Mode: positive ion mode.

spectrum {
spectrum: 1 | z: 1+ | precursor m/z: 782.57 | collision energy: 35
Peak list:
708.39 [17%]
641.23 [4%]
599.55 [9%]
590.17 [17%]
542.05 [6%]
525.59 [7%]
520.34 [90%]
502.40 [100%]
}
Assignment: Ion formula probably C44H81NO8P+. Elutes at 45.3 min.

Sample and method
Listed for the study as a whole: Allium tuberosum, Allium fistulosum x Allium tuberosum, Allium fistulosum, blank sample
Instrument: LTQ-FT (Thermo Fisher Scientific)
Run details: cultivar: Nakamidori; organism: Allium fistulosum x Allium tuberosum; tissue: leaf
Study: Comaparaive metabolite analysis of three Allium species
